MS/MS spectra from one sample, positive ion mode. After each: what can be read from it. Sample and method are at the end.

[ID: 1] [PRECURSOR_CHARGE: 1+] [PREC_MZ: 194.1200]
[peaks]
m=89.060;h=67
m=125.001;h=7
m=133.086;h=17
m=135.044;h=50 "C8H7O2+ loss of C3H9N"
m=145.030;h=6
m=150.055;h=14 "C8H8NO2+ loss of C3H8"
m=158.997;h=8
m=177.057;h=12
m=178.052;h=16
m=194.118;h=100 "C11H16NO2+ precursor"
Interpretation: Ion C11H16NO2+, likely [M+H]+ of C11H15NO2; structure open. Retention 0.6 min.

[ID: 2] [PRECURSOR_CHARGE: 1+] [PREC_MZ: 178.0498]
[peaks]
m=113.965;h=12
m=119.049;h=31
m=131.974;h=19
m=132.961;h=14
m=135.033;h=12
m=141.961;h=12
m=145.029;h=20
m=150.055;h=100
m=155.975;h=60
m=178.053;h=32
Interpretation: Ion C9H8NO3+, likely [M+H]+ of C9H7NO3; structure open. Retention 0.5 min.

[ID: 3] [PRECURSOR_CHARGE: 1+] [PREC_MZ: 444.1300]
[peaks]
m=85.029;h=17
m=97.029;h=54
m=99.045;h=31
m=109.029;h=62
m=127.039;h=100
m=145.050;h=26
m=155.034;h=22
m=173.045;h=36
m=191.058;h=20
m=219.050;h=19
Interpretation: By mass alone: 109.029 C6H5O2+, 99.045 C5H7O2+, 97.029 C5H5O2+, 85.029 C4H5O2+. Retention 0.6 min.

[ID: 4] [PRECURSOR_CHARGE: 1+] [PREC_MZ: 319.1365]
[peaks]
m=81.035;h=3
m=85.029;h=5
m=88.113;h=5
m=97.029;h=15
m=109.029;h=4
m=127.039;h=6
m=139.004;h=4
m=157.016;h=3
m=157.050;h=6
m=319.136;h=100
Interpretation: By mass alone: 127.039 C6H7O3+, 109.029 C6H5O2+, 97.029 C5H5O2+, 88.113 C5H14N+, 85.029 C4H5O2+. Retention 0.6 min.

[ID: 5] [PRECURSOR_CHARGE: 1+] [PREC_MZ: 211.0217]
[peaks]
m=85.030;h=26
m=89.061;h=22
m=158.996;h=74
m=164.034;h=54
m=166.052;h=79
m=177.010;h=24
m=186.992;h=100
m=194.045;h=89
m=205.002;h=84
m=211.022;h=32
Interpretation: Composition C7H8NaO6+; not identified further. This ion alone may not settle the call. Much of the strong signal is not assigned to this ion. Retention 0.6 min.

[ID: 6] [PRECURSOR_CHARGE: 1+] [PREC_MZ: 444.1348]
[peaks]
m=81.034;h=14 "C5H5O+"
m=85.029;h=14 "C4H5O2+"
m=97.029;h=49 "C5H5O2+"
m=99.045;h=20 "C5H7O2+"
m=109.029;h=64 "C6H5O2+"
m=127.039;h=100 "C6H7O3+"
m=155.034;h=20 "C7H7O4+"
m=173.045;h=47 "C7H9O5+"
m=191.055;h=13 "C7H11O6+"
m=219.053;h=15 "C11H9NO4+•"
Interpretation: Ion C15H26NO14+, likely [M+NH4]+ of C15H22O14; structure open. Class: Organooxygen compounds. Retention 0.7 min.

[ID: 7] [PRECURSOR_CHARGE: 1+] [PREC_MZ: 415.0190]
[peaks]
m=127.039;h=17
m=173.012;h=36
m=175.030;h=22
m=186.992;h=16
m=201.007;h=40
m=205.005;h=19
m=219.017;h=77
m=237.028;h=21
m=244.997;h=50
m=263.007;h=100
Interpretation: By mass alone: 127.039 C6H7O3+. Retention 0.7 min.

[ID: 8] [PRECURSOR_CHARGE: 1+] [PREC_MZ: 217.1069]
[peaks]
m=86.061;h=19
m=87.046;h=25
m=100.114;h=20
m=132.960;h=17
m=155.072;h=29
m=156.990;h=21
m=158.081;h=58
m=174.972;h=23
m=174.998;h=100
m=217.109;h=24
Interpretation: Best ion formula, uncertain: C9H14N4NaO+. A better scan would help confirm this. Much of the strong signal is not assigned to this ion. Retention 0.5 min.

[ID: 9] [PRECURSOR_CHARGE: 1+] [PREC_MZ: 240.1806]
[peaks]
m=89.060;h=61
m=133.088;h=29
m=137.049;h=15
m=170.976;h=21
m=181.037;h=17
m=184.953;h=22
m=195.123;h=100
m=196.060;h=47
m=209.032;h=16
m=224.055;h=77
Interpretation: Ion C10H26NO5+, likely [M+NH4]+ of C10H22O5; structure open. Much of the strong signal is not assigned to this ion. Retention 0.7 min.

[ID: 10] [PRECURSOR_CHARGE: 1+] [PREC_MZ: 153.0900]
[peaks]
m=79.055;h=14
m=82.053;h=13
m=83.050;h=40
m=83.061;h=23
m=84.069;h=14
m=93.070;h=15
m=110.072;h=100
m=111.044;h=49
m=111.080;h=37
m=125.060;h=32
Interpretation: Precursor loses C2H4 to 125.060, C2H2O to 111.080, C3H6 to 111.044. By mass alone: 125.060 C7H9O2+, 111.044 C6H7O2+, 110.072 C5H8N3+, 93.070 C7H9+, 83.061 C4H7N2+, 83.050 C5H7O+, 79.055 C6H7+. Retention 0.2 min.

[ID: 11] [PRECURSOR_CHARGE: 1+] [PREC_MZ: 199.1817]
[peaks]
m=75.101;h=10
m=81.071;h=9
m=83.087;h=27 "C6H11+"
m=95.087;h=13 "C7H11+"
m=100.076;h=79 "C5H10NO+ loss of C6H13N"
m=111.118;h=10 "C8H15+ loss of C3H8N2O"
m=114.056;h=14
m=155.072;h=11
m=163.149;h=9
m=199.181;h=100 "C11H23N2O+ precursor"
Interpretation: Best ion formula, uncertain: C11H23N2O+. Retention 0.2 min.

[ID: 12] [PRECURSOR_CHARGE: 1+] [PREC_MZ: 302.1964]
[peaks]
m=85.030;h=7
m=101.061;h=6
m=102.093;h=11
m=142.086;h=13 "C7H12NO2+"
m=145.050;h=18 "C6H9O4+"
m=162.076;h=22 "C6H12NO4+"
m=202.107;h=73 "C9H16NO4+"
m=203.053;h=11
m=203.111;h=9
m=302.196;h=100 "C15H28NO5+ precursor"
Interpretation: Best ion formula, uncertain: C15H28NO5+. Retention 0.6 min.
Chance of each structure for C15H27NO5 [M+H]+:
CC1(C)CC(O)CC(C)(C)N1CCOC(=O)CCC(=O)O: 0.10
CC1(C)CC(O)CC(C)(C)N1C(CCCC(=O)O)C(=O)O (in silico): 0.04
none of these: 0.86

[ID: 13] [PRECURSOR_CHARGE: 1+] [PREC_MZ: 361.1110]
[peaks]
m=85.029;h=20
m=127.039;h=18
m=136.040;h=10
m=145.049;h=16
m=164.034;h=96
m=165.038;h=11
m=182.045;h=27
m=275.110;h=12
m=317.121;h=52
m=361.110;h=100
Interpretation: Ion C13H22NaO10+, likely [M+Na]+ of C13H22O10; structure open. Retention 0.8 min.

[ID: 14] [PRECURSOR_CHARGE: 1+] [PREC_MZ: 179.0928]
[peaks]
m=95.050;h=5 "C6H7O+ loss of C2H4N4"
m=95.061;h=26 "C5H7N2+ loss of C3H4N2O"
m=137.082;h=100 "C6H9N4+ loss of C2H2O"
m=138.055;h=7
m=138.086;h=7
m=150.055;h=19
m=179.093;h=12 "C8H11N4O+ precursor"
Interpretation: Best ion formula, uncertain: C8H11N4O+. Retention 0.2 min.

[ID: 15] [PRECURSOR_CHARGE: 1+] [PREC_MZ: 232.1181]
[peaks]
m=75.045;h=18 "C3H7O2+"
m=85.029;h=8 "C4H5O2+"
m=86.061;h=6
m=87.045;h=100 "C4H7O2+"
m=122.060;h=40 "C7H8NO+"
m=140.071;h=21 "C7H10NO2+ loss of C3H8O3"
m=158.999;h=8
m=172.097;h=52 "C8H14NO3+ loss of C2H4O2"
m=173.101;h=7
m=186.022;h=7
Interpretation: Best ion formula, uncertain: C10H18NO5+. Retention 0.7 min.
Chance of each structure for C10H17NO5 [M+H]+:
2-[acetyl(2-acetyloxyethyl)amino]ethyl acetate, CC(=O)OCCN(CCOC(C)=O)C(C)=O: 0.20
none of these: 0.80

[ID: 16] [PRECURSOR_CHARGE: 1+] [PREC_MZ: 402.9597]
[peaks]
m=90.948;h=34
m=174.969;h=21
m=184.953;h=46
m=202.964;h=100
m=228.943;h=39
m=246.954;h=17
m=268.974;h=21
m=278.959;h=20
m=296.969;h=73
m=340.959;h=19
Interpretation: Reads as inorganic or metal-containing ion. Retention 0.6 min.

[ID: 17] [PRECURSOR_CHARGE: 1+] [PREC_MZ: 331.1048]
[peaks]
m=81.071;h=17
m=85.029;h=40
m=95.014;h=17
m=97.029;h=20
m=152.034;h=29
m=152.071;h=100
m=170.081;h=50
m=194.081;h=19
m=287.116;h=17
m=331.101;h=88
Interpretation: Precursor loses CO2 to 287.116. By mass alone: 97.029 C5H5O2+, 85.029 C4H5O2+. Retention 0.7 min.

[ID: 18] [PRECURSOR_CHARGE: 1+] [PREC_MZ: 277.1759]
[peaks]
m=87.045;h=56 "C4H7O2+"
m=158.996;h=17
m=164.034;h=10
m=172.097;h=100 "C8H14NO3+"
m=173.103;h=11
m=186.994;h=13
m=194.030;h=8
m=205.002;h=13
m=230.981;h=11
m=256.030;h=10
Interpretation: Best ion formula, uncertain: C12H25N2O5+. A better scan would help confirm this. Retention 0.6 min.

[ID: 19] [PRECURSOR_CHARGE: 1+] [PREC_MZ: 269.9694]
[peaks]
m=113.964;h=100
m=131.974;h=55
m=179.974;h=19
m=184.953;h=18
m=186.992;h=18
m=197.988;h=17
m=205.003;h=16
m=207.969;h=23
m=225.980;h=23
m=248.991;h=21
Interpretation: Reads as inorganic or metal-containing ion. Retention 0.7 min.

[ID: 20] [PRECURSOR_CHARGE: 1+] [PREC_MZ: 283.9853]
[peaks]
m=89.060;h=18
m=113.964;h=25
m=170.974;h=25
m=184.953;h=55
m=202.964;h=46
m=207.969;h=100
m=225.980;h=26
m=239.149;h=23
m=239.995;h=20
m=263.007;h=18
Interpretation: Reads as inorganic or metal-containing ion. Retention 0.7 min.

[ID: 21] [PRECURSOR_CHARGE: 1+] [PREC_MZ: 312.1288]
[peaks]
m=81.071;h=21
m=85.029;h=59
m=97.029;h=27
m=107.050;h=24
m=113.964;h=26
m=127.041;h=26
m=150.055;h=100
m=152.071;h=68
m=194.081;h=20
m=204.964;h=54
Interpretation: By mass alone: 107.050 C7H7O+, 97.029 C5H5O2+, 85.029 C4H5O2+, 81.071 C6H9+. Retention 0.6 min.

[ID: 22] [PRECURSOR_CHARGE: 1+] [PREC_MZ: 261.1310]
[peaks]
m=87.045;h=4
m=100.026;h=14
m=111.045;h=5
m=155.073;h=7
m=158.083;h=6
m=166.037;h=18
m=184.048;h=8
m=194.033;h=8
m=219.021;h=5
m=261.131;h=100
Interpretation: Composition C10H22NaO6+; not identified further. This ion alone may not settle the call. Retention 0.7 min.

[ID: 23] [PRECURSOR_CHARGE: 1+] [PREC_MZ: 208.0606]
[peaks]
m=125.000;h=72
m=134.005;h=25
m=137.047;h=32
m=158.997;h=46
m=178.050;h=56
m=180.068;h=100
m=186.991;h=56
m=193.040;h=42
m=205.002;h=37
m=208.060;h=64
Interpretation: Composition C10H10NO4+; not identified further. A better scan would help confirm this. Retention 0.7 min.

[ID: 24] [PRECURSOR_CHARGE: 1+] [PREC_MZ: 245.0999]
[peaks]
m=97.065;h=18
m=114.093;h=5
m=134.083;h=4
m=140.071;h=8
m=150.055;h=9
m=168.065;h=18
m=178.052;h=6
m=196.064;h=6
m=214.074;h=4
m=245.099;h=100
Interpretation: Unknown. Retention 0.5 min.

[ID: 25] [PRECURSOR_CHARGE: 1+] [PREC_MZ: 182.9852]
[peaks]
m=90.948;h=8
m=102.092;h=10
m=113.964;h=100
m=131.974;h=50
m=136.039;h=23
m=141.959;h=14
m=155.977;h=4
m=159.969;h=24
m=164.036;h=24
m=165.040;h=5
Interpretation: Reads as inorganic or metal-containing ion. Retention 0.6 min.

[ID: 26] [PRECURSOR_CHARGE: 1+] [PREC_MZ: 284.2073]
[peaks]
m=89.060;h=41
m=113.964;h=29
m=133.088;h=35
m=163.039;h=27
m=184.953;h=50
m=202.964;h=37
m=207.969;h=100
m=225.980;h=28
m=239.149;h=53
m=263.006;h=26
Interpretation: Ion C12H30NO6+, likely [M+NH4]+ of C12H26O6; structure open. Much of the strong signal is not assigned to this ion. Retention 0.6 min.

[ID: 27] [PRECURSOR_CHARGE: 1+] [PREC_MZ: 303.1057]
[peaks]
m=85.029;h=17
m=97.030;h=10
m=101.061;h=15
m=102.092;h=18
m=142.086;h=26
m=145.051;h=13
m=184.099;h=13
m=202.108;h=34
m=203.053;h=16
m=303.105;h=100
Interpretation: By mass alone: 102.092 C5H12NO+, 85.029 C4H5O2+. Retention 0.7 min.

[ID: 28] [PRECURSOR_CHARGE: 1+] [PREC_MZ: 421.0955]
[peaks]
m=88.113;h=4
m=137.060;h=3 "C8H9O2+"
m=171.014;h=5 "C3H7O8+"
m=196.064;h=14
m=213.037;h=44 "C7H10NaO6+"
m=224.055;h=28
m=231.047;h=59 "C7H12NaO7+"
m=232.054;h=6
m=242.070;h=6
m=421.095;h=100 "C14H22NaO13+ precursor"
Interpretation: Ion C14H22NaO13+, likely [M+Na]+ of C14H22O13; structure open. Retention 0.6 min.
Chance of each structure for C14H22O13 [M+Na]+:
Ammonium alginate, COC1OC(C(=O)O)C(OC2OC(C(=O)O)C(OC)C(O)C2O)C(O)C1O: 0.26
COC(=O)C1OC(OC2OC(C(=O)OC)C(O)C(O)C2O)C(O)C(O)C1O: 0.05
COC(=O)C1OC(OC2C(O)OC(C(=O)OC)C(O)C2O)C(O)C(O)C1O: 0.03
COC1C(C(=O)O)OC(OC2C(C(=O)O)OC(O)C(O)C2OC)C(O)C1O: 0.03
none of these: 0.63

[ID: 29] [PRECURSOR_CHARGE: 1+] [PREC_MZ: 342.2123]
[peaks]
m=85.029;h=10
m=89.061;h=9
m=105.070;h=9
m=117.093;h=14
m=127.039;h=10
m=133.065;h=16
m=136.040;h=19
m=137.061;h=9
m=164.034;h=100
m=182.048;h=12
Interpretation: By mass alone: 105.070 C8H9+, 85.029 C4H5O2+. Retention 0.7 min.

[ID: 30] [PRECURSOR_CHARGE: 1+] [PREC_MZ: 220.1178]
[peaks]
m=90.055;h=100 "C3H8NO2+"
m=116.035;h=22 "C4H6NO3+"
m=124.076;h=15 "C7H10NO+ loss of C2H8O4"
m=125.001;h=9
m=163.041;h=13
m=176.071;h=15
m=178.125;h=10
m=184.097;h=32 "C9H14NO3+ loss of 2 H2O"
m=202.107;h=40 "C9H16NO4+ loss of H2O"
m=220.121;h=40 "C9H18NO5+ precursor"
Interpretation: Tentatively pantothenic acid, CC(C)(CO)C(O)C(=O)NCCC(=O)O or a related isomer (C9H17NO5, [M+H]+). A better scan would help confirm this. Retention 0.7 min.
Chance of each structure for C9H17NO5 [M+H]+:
pantothenic acid, CC(C)(CO)C(O)C(=O)NCCC(=O)O: 0.23
none of these: 0.77

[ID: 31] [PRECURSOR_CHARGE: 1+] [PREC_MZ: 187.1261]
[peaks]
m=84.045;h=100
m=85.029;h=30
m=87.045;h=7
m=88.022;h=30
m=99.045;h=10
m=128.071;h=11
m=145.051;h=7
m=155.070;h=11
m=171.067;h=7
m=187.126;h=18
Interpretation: Best ion formula, uncertain: C9H19N2S+. This spectrum alone may not be enough to confirm it. Much of the strong signal is not assigned to this ion. Retention 0.3 min.

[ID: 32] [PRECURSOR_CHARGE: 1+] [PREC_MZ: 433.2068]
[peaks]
m=83.050;h=7 "C5H7O+"
m=111.044;h=16 "C6H7O2+"
m=127.075;h=4 "C7H11O2+"
m=129.055;h=4 "C6H9O3+"
m=155.070;h=100 "C8H11O3+"
m=156.074;h=9
m=173.081;h=21 "C8H13O4+"
m=217.107;h=14 "C10H17O5+"
m=389.180;h=6 "C18H29O9+ loss of C2H4O"
m=433.207;h=27 "C20H33O10+ precursor"
Interpretation: Tentatively 1,4,7,14,17,20-hexaoxacyclohexacosane-8,13,21,26-tetrone, O=C1CCCCC(=O)OCCOCCOC(=O)CCCCC(=O)OCCOCCO1 (C20H32O10, [M+H]+). Retention 0.3 min.
Chance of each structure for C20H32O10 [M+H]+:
1,4,7,14,17,20-hexaoxacyclohexacosane-8,13,21,26-tetrone, O=C1CCCCC(=O)OCCOCCOC(=O)CCCCC(=O)OCCOCCO1: 0.67
none of these: 0.33

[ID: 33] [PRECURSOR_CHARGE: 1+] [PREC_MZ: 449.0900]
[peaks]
m=85.029;h=16 "C4H5O2+"
m=91.055;h=22 "C7H7+"
m=97.030;h=12
m=155.070;h=18 "C8H11O3+"
m=213.037;h=42 "C7H10NaO6+"
m=231.048;h=21 "C7H12NaO7+"
m=241.036;h=10 "C10H9O7+"
m=259.043;h=54 "C8H12NaO8+"
m=433.206;h=15
m=449.089;h=100 "C15H22NaO14+ precursor"
Interpretation: Tentatively COC(=O)C1OC(OC2(C(=O)OC)OC(C(=O)OC)C(O)C2O)C(O)C(O)C1O or a related isomer (C15H22O14, [M+Na]+). Retention 0.6 min.
Chance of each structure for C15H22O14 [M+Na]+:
COC(=O)C1OC(OC2(C(=O)OC)OC(C(=O)OC)C(O)C2O)C(O)C(O)C1O: 0.28
COC1C(C(=O)O)OC(OC2C(C(=O)O)OC(O)C(O)C2OC(C)=O)C(O)C1O (in silico): 0.05
none of these: 0.67

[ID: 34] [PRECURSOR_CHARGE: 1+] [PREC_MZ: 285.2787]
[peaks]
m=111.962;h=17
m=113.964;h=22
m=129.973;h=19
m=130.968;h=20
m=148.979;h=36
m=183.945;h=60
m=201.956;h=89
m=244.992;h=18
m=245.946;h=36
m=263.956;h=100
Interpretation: Composition C18H37O2+; not identified further. A better scan would help confirm this. Much of the strong signal is not assigned to this ion. Retention 0.5 min.

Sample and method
Sample origin: Zea mays
Mass spectrometer: Q-Exactive
This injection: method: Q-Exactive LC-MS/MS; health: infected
Study: 3D-Maize I
Repository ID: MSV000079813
